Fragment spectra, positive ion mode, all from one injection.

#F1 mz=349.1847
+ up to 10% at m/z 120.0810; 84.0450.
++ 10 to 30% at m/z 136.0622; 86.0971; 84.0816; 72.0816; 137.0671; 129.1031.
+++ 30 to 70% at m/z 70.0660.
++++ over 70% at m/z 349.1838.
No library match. No confident formula. Small ions: 129.1031 C6H13N2O+, 120.0810 C8H10N+, 86.0971 C5H12N+, 84.0816 C5H10N+, 84.0450 C4H6NO+, 72.0816 C4H10N+, 70.0660 C4H8N+. RT = 2.2 min

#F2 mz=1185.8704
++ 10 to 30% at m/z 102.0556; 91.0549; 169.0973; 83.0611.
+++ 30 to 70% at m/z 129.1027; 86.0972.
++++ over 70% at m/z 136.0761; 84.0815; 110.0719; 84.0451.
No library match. No confident formula. Small ions: 129.1027 C6H13N2O+, 110.0719 C5H8N3+, 102.0556 C4H8NO2+, 91.0549 C7H7+, 86.0972 C5H12N+, 84.0815 C5H10N+, 84.0451 C4H6NO+, 83.0611 C4H7N2+. RT = 2.3 min

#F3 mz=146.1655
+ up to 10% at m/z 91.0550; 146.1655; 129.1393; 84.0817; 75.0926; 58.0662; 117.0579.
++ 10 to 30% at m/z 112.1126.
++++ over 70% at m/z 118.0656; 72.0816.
[M+H]+ of C7H19N3: spermidine, NCCCCNCCCN. Much of the strong signal is not assigned to this ion. RT = 2.4 min

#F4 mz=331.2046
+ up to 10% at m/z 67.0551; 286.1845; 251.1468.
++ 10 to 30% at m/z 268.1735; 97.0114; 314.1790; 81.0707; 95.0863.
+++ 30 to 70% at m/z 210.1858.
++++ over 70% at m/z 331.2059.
Likely formula C16H30N2O3S ([M+H]+, ion C16H31N2O3S+). RT = 2.5 min.
Fragment ions: m/z 331.2059 C16H31N2O3S+ (precursor) | m/z 286.1845 C15H28NO2S+ | m/z 268.1735 C15H26NOS+ | m/z 210.1858 C13H24NO+ | m/z 97.0114 C5H5S+ | m/z 95.0863 C7H11+ | m/z 81.0707 C6H9+ | m/z 67.0551 C5H7+

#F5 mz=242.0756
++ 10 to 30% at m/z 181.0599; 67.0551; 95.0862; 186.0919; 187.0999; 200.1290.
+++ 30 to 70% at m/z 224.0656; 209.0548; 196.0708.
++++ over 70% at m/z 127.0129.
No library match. No confident formula. Mass differences fit H2O to 224.0656, CH2O2 to 196.0708. RT = 2.5 min

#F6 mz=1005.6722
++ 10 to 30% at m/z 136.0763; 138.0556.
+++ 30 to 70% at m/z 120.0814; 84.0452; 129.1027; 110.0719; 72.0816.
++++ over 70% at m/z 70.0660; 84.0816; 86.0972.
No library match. No confident formula. Small ions: 138.0556 C7H8NO2+, 136.0763 C8H10NO+, 129.1027 C6H13N2O+, 120.0814 C8H10N+, 110.0719 C5H8N3+, 86.0972 C5H12N+, 84.0816 C5H10N+, 84.0452 C4H6NO+, 72.0816 C4H10N+, 70.0660 C4H8N+. RT = 2.6 min

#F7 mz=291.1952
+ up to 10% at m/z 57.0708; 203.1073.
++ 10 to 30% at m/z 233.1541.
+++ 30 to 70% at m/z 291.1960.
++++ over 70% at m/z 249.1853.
The ion is C18H27O3+. RT = 3.0 min

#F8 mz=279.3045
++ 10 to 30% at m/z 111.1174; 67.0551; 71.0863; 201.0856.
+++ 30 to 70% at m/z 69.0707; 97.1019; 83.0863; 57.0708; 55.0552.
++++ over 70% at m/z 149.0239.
The ion is C20H39+. RT = 3.3 min.
Fragment ions: m/z 111.1174 C8H15+ | m/z 97.1019 C7H13+ | m/z 83.0863 C6H11+ | m/z 71.0863 C5H11+ | m/z 69.0707 C5H9+ | m/z 67.0551 C5H7+ | m/z 57.0708 C4H9+ | m/z 55.0552 C4H7+

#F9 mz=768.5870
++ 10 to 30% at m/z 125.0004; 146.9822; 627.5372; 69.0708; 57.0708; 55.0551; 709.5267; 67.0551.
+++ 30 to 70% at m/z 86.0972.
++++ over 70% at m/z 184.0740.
Best ion formula, uncertain: C44H83NO7P+. RT = 3.3 min.
Fragment ions: m/z 627.5372 C41H71O4+ | m/z 184.0740 C5H15NO4P+ | m/z 125.0004 C2H6O4P+ | m/z 86.0972 C5H12N+ | m/z 69.0708 C5H9+ | m/z 67.0551 C5H7+ | m/z 57.0708 C4H9+ | m/z 55.0551 C4H7+

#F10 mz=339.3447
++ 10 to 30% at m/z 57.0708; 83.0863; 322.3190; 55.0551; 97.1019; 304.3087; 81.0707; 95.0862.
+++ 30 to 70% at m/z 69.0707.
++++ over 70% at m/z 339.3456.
Lipid FA 22:1 amide (C22H43NO, [M+H]+); chains and positions are not fixed. The selected precursor is its M+1 isotope peak. RT = 3.6 min

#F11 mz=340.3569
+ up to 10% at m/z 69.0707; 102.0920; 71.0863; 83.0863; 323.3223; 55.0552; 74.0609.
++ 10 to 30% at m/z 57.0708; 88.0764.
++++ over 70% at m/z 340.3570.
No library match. Ranked ion formulas (unconfirmed): C22H46NO+ (75% of fragment height). If right, neutral C22H45NO, [M+H]+. Under C22H46NO+: main product ions: 102.0920 C5H12NO+, 88.0764 C4H10NO+, 83.0863 C6H11+, 74.0609 C3H8NO+, 71.0863 C5H11+, 69.0707 C5H9+, 57.0708 C4H9+, 55.0552 C4H7+. RT = 3.7 min

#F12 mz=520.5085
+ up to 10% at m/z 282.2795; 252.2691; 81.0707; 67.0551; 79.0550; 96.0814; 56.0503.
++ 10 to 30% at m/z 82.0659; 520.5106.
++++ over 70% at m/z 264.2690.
The ion is C34H66NO2+. RT = 4.1 min

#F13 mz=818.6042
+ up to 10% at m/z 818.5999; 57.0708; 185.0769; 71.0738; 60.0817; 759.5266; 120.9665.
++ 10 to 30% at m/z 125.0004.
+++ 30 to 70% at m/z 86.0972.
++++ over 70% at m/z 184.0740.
Likely formula C48H84NO7P ([M+H]+, ion C48H85NO7P+). Class: Glycerophospholipids. RT = 4.5 min.
Fragment ions: m/z 184.0740 C5H15NO4P+ | m/z 125.0004 C2H6O4P+ | m/z 86.0972 C5H12N+ | m/z 60.0817 C3H10N+ | m/z 57.0708 C4H9+

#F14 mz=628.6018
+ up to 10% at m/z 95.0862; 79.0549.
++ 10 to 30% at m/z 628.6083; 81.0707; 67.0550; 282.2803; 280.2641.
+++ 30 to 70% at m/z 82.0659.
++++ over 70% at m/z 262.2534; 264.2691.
The ion is C42H78NO2+. RT = 4.8 min.
Fragment ions: m/z 628.6083 C42H78NO2+ (precursor) | m/z 282.2803 C18H36NO+ | m/z 280.2641 C18H34NO+ | m/z 264.2691 C18H34N+ | m/z 95.0862 C7H11+ | m/z 82.0659 C5H8N+ | m/z 81.0707 C6H9+ | m/z 79.0549 C6H7+ | m/z 67.0550 C5H7+

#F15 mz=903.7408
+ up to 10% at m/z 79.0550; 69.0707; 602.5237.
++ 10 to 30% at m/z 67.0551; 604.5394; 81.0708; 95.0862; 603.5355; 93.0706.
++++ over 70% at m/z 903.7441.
Likely formula C57H100O6 ([M+Na]+, ion C57H100NaO6+). Class: Glycerolipids. RT = 5.0 min.
Fragment ions: m/z 903.7441 C57H100NaO6+ (precursor) | m/z 603.5355 C37H72NaO4+ | m/z 95.0862 C7H11+ | m/z 93.0706 C7H9+ | m/z 81.0708 C6H9+ | m/z 79.0550 C6H7+ | m/z 69.0707 C5H9+ | m/z 67.0551 C5H7+

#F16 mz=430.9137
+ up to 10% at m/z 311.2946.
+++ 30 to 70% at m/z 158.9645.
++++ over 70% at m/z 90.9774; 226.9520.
Probably not a sample metabolite as such: salt cluster ion, C6H6O12Na7+. RT = 5.6 min

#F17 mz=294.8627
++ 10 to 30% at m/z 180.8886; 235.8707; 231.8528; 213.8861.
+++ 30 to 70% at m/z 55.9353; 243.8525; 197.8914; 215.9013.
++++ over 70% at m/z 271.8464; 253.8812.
Reads as inorganic or metal-containing ion. RT = 6.8 min

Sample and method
Sample origin: Mus musculus
Acquired on: Q Exactive Plus
Treatment: influenza A virus infection
Material: lung tissue
Latitude and longitude as deposited: 35.19 N, 97.44 W
Method: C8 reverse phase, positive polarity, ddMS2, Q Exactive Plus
Health: influenza
Extract: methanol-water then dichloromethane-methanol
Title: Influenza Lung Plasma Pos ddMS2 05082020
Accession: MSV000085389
